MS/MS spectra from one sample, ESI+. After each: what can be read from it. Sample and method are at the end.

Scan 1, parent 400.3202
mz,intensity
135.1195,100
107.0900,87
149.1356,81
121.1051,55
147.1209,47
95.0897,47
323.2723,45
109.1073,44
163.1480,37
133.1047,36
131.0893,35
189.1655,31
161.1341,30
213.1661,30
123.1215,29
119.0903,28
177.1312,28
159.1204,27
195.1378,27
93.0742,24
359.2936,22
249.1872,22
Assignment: Best ion formula, uncertain: C26H42NO2+. This ion alone may not settle the call. Some main peaks are unassigned, so the spectrum may be mixed. Elutes at 7.2 min.

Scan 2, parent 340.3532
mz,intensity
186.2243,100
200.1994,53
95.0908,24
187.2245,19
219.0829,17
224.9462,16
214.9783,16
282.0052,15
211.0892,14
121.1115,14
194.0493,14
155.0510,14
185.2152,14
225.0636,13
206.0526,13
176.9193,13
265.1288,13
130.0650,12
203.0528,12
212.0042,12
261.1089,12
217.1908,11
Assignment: Best ion formula, uncertain: C22H46NO+. A better scan would help confirm this. Elutes at 6.5 min.

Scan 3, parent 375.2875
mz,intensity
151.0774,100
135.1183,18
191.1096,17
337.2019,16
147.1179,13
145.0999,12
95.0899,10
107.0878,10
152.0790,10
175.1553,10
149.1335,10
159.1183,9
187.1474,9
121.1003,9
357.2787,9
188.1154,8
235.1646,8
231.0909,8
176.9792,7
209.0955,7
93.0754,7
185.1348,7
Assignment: Ion formula C24H39O3+; adduct and structure open. Some main peaks are unassigned, so the spectrum may be mixed. Elutes at 7.0 min.

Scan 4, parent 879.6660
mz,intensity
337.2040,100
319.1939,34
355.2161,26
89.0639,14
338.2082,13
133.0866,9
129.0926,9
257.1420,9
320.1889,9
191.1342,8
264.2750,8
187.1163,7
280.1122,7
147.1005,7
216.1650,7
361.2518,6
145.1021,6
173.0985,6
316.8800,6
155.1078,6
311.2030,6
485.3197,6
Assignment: Small ions: 155.1078 C9H15O2+, 145.1021 C11H13+. No formula scored well. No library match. Elutes at 8.4 min.

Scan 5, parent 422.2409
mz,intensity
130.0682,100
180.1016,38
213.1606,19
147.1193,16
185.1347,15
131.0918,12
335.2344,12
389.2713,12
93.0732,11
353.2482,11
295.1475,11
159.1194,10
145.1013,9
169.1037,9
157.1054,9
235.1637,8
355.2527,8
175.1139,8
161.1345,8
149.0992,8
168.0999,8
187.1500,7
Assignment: Small ions: 145.1013 C11H13+. No formula scored well. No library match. Elutes at 5.4 min.

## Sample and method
Source: Mus musculus
Instrument: maXis 4G
This injection: extract: methanol-water (7:3); time: time point 2; material: feces; treatment: phenylalanocholic, leucocholic and tyrosocholic acid gavage
Study: Bile acids gavage experiment
